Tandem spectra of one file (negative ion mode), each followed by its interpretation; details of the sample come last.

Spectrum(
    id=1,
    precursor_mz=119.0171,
    ms2=[(119.0171, 100, "precursor"), (76.9702, 61, "CHO2S-"), (60.9753, 16, "CHOS-"), (101.0070, 8, "C4H5OS-"), (90.0564, 5)]
)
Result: Best ion formula, uncertain: C4H7O2S-. Eluted at 18.0 min. Collision energy 77.

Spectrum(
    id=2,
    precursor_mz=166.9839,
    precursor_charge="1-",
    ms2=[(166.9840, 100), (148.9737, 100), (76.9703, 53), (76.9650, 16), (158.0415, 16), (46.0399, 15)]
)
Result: Likely inorganic or metal-containing ion. Eluted at 18.0 min. Collision energy 77.

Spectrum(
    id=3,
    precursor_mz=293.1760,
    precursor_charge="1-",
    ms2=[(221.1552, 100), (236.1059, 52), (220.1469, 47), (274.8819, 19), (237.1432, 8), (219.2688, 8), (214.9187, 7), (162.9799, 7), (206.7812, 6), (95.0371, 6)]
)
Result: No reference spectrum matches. Candidate ion formulas, none certain: C17H25O4- 0.86. Eluted at 18.0 min. Collision energy 77.

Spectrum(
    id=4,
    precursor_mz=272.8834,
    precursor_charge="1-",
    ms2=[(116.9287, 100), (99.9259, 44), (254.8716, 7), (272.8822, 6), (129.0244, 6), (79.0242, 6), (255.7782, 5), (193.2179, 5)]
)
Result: Likely inorganic or metal-containing ion. This scan alone may not settle the call. Eluted at 18.0 min. Collision energy 77.

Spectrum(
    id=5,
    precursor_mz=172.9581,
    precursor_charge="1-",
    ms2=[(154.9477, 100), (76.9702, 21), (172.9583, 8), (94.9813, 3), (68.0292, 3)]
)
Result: Likely inorganic or metal-containing ion. Eluted at 18.0 min. Collision energy 77.

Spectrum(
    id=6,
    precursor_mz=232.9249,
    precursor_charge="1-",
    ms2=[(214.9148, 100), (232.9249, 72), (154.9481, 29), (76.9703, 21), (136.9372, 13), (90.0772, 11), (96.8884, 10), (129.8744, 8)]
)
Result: Likely inorganic or metal-containing ion. Eluted at 18.0 min. Collision energy 77.

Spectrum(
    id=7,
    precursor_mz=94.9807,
    ms2=[(76.9702, 100, "CHO2S-"), (94.9810, 44, "precursor"), (40.9689, 6)]
)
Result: The ion is CH3O3S-. This scan alone may not settle the call. Eluted at 18.0 min. Collision energy 77.
Possible structures for CH4O3S [M-H]- (probability): Methanesulfonic acid, CS(=O)(=O)O: 26%; C=S(=O)(O)O: 6%; hydroxymethanesulfinic acid, O=S(O)CO: 3%; something else: 65%

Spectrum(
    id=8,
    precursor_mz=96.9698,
    ms2=[(78.9591, 100, "CClO2-"), (96.9697, 42, "precursor"), (62.9129, 19), (69.0304, 17)]
)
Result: Best ion formula, uncertain: CH2ClO3-. Eluted at 18.0 min. Collision energy 77.
Possible structures for CH3ClO3 [M-H]- (probability): chloromethanetriol, OC(O)(O)Cl: 37%; something else: 63%

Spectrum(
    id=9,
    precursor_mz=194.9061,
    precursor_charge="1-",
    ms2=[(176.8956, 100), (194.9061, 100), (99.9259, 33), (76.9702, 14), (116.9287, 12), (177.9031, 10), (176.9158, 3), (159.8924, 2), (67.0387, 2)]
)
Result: Likely inorganic or metal-containing ion. Eluted at 18.0 min. Collision energy 77.

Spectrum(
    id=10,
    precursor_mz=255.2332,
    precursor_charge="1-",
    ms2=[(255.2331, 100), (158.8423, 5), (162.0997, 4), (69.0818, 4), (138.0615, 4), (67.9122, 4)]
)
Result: The ion is C16H31O2-. Eluted at 18.0 min. Collision energy 77.

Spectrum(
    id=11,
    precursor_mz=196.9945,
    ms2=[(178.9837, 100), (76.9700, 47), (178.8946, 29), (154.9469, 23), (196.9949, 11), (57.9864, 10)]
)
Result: Likely inorganic or metal-containing ion. Eluted at 18.0 min. Collision energy 77.

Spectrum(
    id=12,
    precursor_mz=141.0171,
    ms2=[(59.0139, 100, "C2H3O2-"), (113.0702, 1), (47.9876, 1)]
)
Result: Best ion formula, uncertain: C4H6NaO4-. Another ion of the same compound would help confirm this. Eluted at 18.0 min. Collision energy 77.

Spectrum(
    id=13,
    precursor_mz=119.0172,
    ms2=[(119.0171, 100, "precursor"), (76.9703, 56, "CHO2S-"), (60.9753, 17, "CHOS-"), (59.9674, 7), (101.0070, 7, "C4H5OS-"), (96.0596, 5), (42.9571, 4)]
)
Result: Best ion formula, uncertain: C4H7O2S-. Class: Sulfonyls. Eluted at 18.0 min. Collision energy 77.

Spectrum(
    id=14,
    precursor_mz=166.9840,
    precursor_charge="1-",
    ms2=[(148.9731, 100, "C4H5O2S2-"), (166.9845, 90, "precursor"), (76.9703, 39, "CHO2S-"), (48.9260, 19)]
)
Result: Best ion formula, uncertain: C4H7O3S2-. This scan alone may not settle the call. Eluted at 18.0 min. Collision energy 77.

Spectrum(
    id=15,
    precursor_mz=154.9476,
    ms2=[(154.9475, 100, "precursor"), (76.9704, 24, "CHO2S-"), (59.0138, 14, "C2H3O2-"), (107.0321, 10)]
)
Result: Best ion formula, uncertain: C2H3O4S2-. This scan alone may not settle the call. The spectrum may be mixed. Eluted at 18.1 min. Collision energy 77.

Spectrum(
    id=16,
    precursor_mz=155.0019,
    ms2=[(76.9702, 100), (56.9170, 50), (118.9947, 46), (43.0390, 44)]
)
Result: Best ion formula, uncertain: C3H7O5S-. Eluted at 18.1 min. Collision energy 77.

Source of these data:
Sample origin: Escherichia coli
Instrument: Thermo Orbitrap Exploris 240
Run details: material: bacterial cell pellet; time: 0 h; dose: 4x MIC; strain: clinical isolate
Data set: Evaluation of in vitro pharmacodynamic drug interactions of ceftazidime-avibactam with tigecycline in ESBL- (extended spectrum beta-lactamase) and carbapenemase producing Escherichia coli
